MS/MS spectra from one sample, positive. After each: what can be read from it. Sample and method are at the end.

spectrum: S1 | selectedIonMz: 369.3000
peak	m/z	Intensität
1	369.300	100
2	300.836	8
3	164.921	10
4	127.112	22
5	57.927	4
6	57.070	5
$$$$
Composition C22H41O4+; not identified further. A better scan would help confirm this. Estimated probability 0.93. RT = 22.5 min Energy setting: 23.
Candidates for C22H40O4 [M+H]+, with the chance of each: [2-(2-ethylhexanoyloxy)cyclohexyl] 2-ethylhexanoate, CCCCC(CC)C(=O)OC1CCCCC1OC(=O)C(CC)CCCC, p=0.11; [3-(2-ethylhexanoyloxy)cyclohexyl] 2-ethylhexanoate, CCCCC(CC)C(=O)OC1CCCC(OC(=O)C(CC)CCCC)C1, p=0.07; [4-(2-ethylhexanoyloxy)cyclohexyl] 2-ethylhexanoate, CCCCC(CC)C(=O)OC1CCC(OC(=O)C(CC)CCCC)CC1, p=0.06; [(1R,2R)-2-octanoyloxycyclohexyl] octanoate, CCCCCCCC(=O)OC1CCCCC1OC(=O)CCCCCCC, p=0.05; other, p=0.71
Annotated peaks: 57.070: C4H9+; 127.112: C8H15O+; 369.300: precursor

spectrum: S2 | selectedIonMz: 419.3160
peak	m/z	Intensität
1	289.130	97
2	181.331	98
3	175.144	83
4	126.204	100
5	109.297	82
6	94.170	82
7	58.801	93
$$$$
Ion formula probably C26H43O4+. A better scan would help confirm this. Some main peaks are unassigned, so the spectrum may be mixed. The spectrum may be mixed. RT = 22.5 min Energy setting: 23.

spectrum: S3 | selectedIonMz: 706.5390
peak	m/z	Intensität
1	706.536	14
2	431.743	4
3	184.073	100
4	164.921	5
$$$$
Probably PC 30:0, C38H76NO8P, as [M+H]+. Estimated probability 0.82. RT = 22.5 min Energy setting: 23.
Annotated peaks: 184.073: C5H15NO4P+; 706.536: precursor

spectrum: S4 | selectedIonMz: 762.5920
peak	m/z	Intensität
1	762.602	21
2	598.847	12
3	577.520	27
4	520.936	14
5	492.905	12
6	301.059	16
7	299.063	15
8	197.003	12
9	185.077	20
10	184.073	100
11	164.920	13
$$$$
Probably PC 34:1, C42H82NO8P, as [M+H]+. What was isolated is the M+2 isotope of that ion. Estimated probability 0.79. The spectrum may be mixed. RT = 22.5 min Energy setting: 23.

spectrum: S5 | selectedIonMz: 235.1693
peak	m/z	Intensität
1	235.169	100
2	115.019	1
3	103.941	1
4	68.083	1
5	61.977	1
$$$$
Ion formula probably C15H23O2+. A better scan would help confirm this. RT = 22.5 min Energy setting: 23.

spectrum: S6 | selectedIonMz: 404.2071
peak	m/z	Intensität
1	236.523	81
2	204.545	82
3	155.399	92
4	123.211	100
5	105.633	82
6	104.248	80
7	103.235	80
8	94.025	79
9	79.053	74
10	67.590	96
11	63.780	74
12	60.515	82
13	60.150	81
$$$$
Ion formula probably C22H30NO6+. Another ion of the same compound would help confirm this. Some main peaks are unassigned, so the spectrum may be mixed. RT = 22.5 min Energy setting: 23.

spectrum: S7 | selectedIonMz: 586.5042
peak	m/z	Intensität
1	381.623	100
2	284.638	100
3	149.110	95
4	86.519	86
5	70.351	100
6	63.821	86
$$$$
Composition C34H68NO6+; not identified further. A better scan would help confirm this. Some main peaks are unassigned, so the spectrum may be mixed. RT = 22.5 min Energy setting: 23.

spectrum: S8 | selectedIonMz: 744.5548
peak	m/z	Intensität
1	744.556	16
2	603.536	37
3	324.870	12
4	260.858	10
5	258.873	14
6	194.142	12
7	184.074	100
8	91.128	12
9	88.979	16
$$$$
Ion formula probably C41H79NO8P+. A better scan would help confirm this. Estimated probability 0.81. RT = 22.5 min Energy setting: 23.
Annotated peaks: 184.074: C5H15NO4P+; 744.556: precursor

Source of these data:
Organism or sample type: Homo sapiens
MS platform: Thermo Orbitrap Exploris 240
This injection: strain: HFF-hTERT fibroblasts; time: 48 hours post infection; material: cultured fibroblast cells; treatment: mock infection; chromatography: Reversed phase; Phenomenex Kinetex C18 (100 x 2.1mm,2.6um); sample source: Primary human fibroblast cells (HFF)
Data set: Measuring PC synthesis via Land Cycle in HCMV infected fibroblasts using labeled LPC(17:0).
